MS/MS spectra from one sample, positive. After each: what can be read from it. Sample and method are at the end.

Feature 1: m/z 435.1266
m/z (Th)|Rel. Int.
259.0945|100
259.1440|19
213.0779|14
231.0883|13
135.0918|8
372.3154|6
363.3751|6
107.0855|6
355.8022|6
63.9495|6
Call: Tentative composition C19H24NaO10+. This scan alone may not settle the call. Confidence 0.88. CE 50.
Fragment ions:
- 259.0945: C13H16NaO4+ loss of C6H8O6
- 107.0855: C8H11+

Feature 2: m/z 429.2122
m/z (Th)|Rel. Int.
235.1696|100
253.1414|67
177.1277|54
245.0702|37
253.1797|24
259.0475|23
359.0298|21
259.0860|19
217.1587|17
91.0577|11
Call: Ion C21H33O9+, likely [M+H]+ of C21H32O9; structure open. This scan alone may not settle the call. Confidence 0.90. CE 30.
Fragment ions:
- 253.1797: C15H25O3+ loss of C6H8O6
- 235.1696: C15H23O2+ loss of C6H10O7
- 217.1587: C15H21O+
- 177.1277: C12H17O+

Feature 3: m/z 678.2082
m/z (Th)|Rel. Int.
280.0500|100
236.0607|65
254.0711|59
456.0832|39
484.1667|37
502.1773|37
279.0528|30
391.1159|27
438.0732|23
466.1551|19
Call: Ranked ion formulas (unconfirmed): C28H42NO14P2+ (score 0.09, explains 100%). Precursor loses C6H8O6 to 502.1773. CE 20.

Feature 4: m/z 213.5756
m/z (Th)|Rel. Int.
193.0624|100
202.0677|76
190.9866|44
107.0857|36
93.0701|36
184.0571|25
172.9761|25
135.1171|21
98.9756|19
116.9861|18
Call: No annotation. CE 20.

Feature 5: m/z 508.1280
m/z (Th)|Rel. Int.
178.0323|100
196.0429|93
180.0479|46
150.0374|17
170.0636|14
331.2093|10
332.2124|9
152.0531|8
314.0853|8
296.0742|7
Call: Ranked ion formulas (unconfirmed): C23H26NO10S+ (score 0.51, explains 86%). Assuming C23H26NO10S+: fragment formulas: 314.0853 C17H16NO3S+, 296.0742 C17H14NO2S+, 196.0429 C9H10NO2S+, 180.0479 C9H10NOS+, 178.0323 C9H8NOS+, 170.0636 C8H12NOS+, 152.0531 C8H10NS+, 150.0374 C8H8NS+. CE 40.

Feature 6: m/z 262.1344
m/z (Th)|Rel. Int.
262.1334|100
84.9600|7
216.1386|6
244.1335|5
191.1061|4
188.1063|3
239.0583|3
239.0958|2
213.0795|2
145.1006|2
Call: Not annotated. CE 30.

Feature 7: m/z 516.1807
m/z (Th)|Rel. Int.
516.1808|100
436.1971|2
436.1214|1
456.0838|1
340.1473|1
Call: Ion formula C25H30N3O7S+; adduct and structure open. This scan alone may not settle the call. CE 10.

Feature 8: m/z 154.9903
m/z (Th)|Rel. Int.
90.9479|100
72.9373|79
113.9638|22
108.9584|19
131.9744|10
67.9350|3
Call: Likely inorganic or metal-containing ion. Confidence 0.80. CE 40.

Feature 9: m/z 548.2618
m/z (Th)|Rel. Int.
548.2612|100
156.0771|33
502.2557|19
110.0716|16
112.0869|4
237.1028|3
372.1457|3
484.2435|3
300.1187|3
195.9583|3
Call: Ranked ion formulas (unconfirmed): C28H42N3O4S2+ (score 0.49, explains 67%); C28H34N7O5+ (score 0.09, explains 71%). Precursor loses CH2O2 to 502.2557. Small ions: 156.0771 C6H10N3O2+, 112.0869 C5H10N3+, 110.0716 C5H8N3+. Often a marker: 110.0716 (histidine immonium); isomers are possible. CE 25.

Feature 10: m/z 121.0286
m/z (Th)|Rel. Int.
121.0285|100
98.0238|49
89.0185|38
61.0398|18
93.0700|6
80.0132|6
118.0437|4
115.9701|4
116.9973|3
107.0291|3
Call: Ion formula C7H5O2+; adduct and structure open. CE 10.

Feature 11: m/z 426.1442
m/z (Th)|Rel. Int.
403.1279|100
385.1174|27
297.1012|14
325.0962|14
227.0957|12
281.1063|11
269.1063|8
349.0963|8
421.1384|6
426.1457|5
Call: Likely metal adduct ion. Confidence 0.62. CE 20.

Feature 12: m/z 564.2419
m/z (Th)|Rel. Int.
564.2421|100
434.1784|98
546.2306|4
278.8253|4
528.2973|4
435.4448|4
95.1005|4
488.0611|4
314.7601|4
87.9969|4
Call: Ranked ion formulas (unconfirmed): C32H38NO6S+ (score 0.11, explains 30%); C24H42N3O8S2+ (score 0.10, explains 35%). CE 10.

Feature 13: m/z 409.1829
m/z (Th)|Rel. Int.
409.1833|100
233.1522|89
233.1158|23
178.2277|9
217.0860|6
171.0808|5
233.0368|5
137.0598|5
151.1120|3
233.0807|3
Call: Ion C19H30NaO8+, likely [M+Na]+ of C19H30O8; structure open. Confidence 0.90. CE 20.
Fragment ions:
- 409.1833: C19H30NaO8+ precursor
- 233.1522: C13H22NaO2+ loss of C6H8O6
- 233.1158: C12H18NaO3+ loss of C7H12O5
- 217.0860: C13H13O3+ loss of C6H17NaO5
- 171.0808: C12H11O+
- 137.0598: C8H9O2+

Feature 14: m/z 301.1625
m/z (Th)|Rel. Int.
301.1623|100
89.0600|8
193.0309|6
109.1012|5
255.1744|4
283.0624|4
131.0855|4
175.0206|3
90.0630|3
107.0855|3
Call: Small ions: 131.0855 C10H11+, 109.1012 C8H13+, 107.0855 C8H11+, 89.0600 C4H9O2+. Often a marker: 89.0600 (polyethylene glycol unit); isomers are possible. CE 30.

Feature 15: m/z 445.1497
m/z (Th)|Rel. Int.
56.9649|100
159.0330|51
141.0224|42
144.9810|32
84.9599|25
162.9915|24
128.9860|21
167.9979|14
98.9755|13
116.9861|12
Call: No confident match or formula. CE 80.

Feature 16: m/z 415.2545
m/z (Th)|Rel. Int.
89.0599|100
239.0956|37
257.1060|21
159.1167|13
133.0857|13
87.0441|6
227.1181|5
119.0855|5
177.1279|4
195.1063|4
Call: [M+H]+ of C18H38O10, probably Nonaethylene glycol, OCCOCCOCCOCCOCCOCCOCCOCCOCCO. This scan alone may not settle the call. Confidence 0.77. CE 40.
Fragment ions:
- 177.1279: C12H17O+
- 159.1167: C12H15+
- 133.0857: C6H13O3+
- 119.0855: C9H11+
- 89.0599: C4H9O2+
- 87.0441: C4H7O2+
Candidates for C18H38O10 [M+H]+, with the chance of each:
- Nonaethylene glycol, OCCOCCOCCOCCOCCOCCOCCOCCOCCO: 0.77
- other: 0.23

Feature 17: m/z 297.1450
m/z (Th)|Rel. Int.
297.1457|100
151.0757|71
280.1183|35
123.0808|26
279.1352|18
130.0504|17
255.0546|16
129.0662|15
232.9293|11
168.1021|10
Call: Tentative composition C14H21N2O5+. Confidence 0.72. CE 10.
Fragment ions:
- 297.1457: C14H21N2O5+ precursor
- 280.1183: C14H18NO5+ loss of NH3
- 279.1352: C14H19N2O4+ loss of H2O
- 168.1021: C9H14NO2+ loss of C5H7NO3
- 151.0757: C9H11O2+ loss of C5H10N2O3
- 130.0504: C5H8NO3+ loss of C9H13NO2
- 129.0662: C5H9N2O2+ loss of C9H12O3
- 123.0808: C8H11O+ loss of C6H10N2O4

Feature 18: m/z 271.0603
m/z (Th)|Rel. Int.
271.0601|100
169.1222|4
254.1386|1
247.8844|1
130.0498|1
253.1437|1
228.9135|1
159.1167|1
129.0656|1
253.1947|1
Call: Small ions: 130.0498 C5H8NO3+, 129.0656 C5H9N2O2+. CE 10.

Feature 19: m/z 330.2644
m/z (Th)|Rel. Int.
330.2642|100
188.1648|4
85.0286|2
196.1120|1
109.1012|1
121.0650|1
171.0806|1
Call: Tentative composition C18H36NO4+. Confidence 0.67. CE 30.
Fragment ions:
- 330.2642: C18H36NO4+ precursor
- 188.1648: C10H22NO2+ loss of C8H14O2
- 121.0650: C8H9O+
- 109.1012: C8H13+
- 85.0286: C4H5O2+

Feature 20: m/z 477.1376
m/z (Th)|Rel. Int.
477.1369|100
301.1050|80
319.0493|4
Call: Ion C21H26NaO11+, likely [M+Na]+ of C21H26O11; structure open. Confidence 0.72. CE 15.
Fragment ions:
- 477.1369: C21H26NaO11+ precursor
- 301.1050: C15H18NaO5+ loss of C6H8O6

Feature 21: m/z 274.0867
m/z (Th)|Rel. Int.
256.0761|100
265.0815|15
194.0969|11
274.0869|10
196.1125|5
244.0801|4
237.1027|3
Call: Tentative composition C18H12NO2+. Confidence 0.62. CE 15.
Fragment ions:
- 274.0869: C18H12NO2+ precursor
- 256.0761: C18H10NO+ loss of H2O

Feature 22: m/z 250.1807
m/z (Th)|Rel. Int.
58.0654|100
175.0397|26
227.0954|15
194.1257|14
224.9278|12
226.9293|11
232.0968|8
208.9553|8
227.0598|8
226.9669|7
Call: [M+H]+ of C15H23NO2; best candidate, uncertain: N,O-Desmethyltramadol, CN(C)CC1CCCCC1(O)c1cccc(O)c1. Confidence 0.56. CE 25.
Fragment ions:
- 58.0654: C3H8N+ loss of C12H16O2
Candidates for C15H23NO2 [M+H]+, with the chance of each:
- N,O-Desmethyltramadol, CN(C)CC1CCCCC1(O)c1cccc(O)c1: 0.56
- other: 0.44

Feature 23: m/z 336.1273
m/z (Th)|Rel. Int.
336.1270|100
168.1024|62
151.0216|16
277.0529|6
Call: Ranked ion formulas (unconfirmed): C17H22NO4S+ (score 0.50, explains 67%). Top candidate: [M+H]+ of C17H21NO4S. Assuming C17H22NO4S+: fragments: 277.0529 C14H13O4S+, 168.1024 C9H14NO2+, 151.0216 C8H7OS+. CE 20.

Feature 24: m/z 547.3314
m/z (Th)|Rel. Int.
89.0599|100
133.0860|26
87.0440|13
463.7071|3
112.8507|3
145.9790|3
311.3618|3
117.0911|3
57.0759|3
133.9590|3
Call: Ranked ion formulas (unconfirmed): C24H51O13+ (score 0.10, explains 47%). Small ions: 133.0860 C6H13O3+, 89.0599 C4H9O2+, 87.0440 C4H7O2+. Often a marker: 133.0860 (polyethylene glycol unit), 89.0599 (polyethylene glycol unit); isomers are possible. CE 40.

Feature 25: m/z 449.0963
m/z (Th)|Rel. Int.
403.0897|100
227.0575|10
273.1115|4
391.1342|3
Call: Ranked ion formulas (unconfirmed): C21H18N2NaO8+ (score 0.61, explains 62%). Top candidate: [M+Na]+ of C21H18N2O8. Assuming C21H18N2NaO8+: assigned ions: 403.0897 C20H16N2NaO6+, 227.0575 C14H8N2Na+. CE 15.

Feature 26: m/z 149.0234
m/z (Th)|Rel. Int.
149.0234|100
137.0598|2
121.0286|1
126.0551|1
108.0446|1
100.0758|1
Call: Tentative composition C8H5O3+. CE 10.

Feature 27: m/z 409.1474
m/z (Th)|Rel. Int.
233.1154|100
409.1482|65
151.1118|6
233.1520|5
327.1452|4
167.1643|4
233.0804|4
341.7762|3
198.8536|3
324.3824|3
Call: Ion C18H26NaO9+, likely [M+Na]+ of C18H26O9; structure open. This scan alone may not settle the call. Confidence 0.85. CE 15.
Fragment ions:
- 409.1482: C18H26NaO9+ precursor
- 327.1452: C16H23O7+ loss of C2H3NaO2
- 233.1520: C13H22NaO2+ loss of C5H4O7
- 233.1154: C12H18NaO3+ loss of C6H8O6
- 151.1118: C10H15O+

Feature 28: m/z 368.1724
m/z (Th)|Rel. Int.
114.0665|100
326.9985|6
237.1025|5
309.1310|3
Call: Ranked ion formulas (unconfirmed): C19H22N5O3+ (score 0.60, explains 65%). Top candidate: [M+H]+ of C19H21N5O3. Assuming C19H22N5O3+: fragment formulas: 237.1025 C15H13N2O+, 114.0665 C4H8N3O+. CE 10.

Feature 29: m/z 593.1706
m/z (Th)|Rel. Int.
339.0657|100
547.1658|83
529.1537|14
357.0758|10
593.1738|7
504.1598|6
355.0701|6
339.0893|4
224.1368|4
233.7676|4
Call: Ranked ion formulas (unconfirmed): C29H29N4O8S+ (score 0.19, explains 70%). Precursor loses CH2O2 to 547.1658, CH2O2 + H2O to 529.1537. CE 15.

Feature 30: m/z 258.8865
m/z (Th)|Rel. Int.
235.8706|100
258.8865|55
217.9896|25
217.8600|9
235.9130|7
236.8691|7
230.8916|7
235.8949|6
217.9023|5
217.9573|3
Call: Likely inorganic or metal-containing ion. Confidence 0.80. CE 10.

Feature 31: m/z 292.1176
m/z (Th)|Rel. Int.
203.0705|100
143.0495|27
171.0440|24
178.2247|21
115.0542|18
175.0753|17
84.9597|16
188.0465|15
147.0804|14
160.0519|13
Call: Ion formula C15H18NO5+; adduct and structure open. This scan alone may not settle the call. Confidence 0.92. CE 40.
Fragment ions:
- 203.0705: C12H11O3+ loss of C3H7NO2
- 188.0465: C11H8O3+•
- 175.0753: C11H11O2+ loss of C4H7NO3
- 171.0440: C11H7O2+ loss of C4H11NO3
- 160.0519: C10H8O2+•
- 147.0804: C10H11O+ loss of C5H7NO4
- 143.0495: C10H7O+ loss of C5H11NO4
- 115.0542: C9H7+ loss of C6H11NO5

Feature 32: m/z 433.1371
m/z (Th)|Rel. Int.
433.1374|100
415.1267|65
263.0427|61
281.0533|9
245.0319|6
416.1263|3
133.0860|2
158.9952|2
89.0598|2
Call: Ranked ion formulas (unconfirmed): C22H22N2NaO6+ (score 0.23, explains 79%). Precursor loses H2O to 415.1267. CE 20.

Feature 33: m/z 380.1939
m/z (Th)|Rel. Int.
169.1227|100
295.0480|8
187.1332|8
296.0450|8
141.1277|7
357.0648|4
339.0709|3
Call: Small ions: 169.1227 C10H17O2+, 141.1277 C9H17O+. CE 20.

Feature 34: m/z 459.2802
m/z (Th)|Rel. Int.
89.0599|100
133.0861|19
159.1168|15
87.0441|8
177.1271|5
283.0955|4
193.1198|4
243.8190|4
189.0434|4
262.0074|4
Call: Ranked ion formulas (unconfirmed): C20H43O11+ (score 0.42, explains 44%). Small ions: 159.1168 C12H15+, 133.0861 C6H13O3+, 89.0599 C4H9O2+, 87.0441 C4H7O2+. Often a marker: 133.0861 (polyethylene glycol unit), 89.0599 (polyethylene glycol unit); isomers are possible. CE 40.

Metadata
Study organism: Homo sapiens
Study: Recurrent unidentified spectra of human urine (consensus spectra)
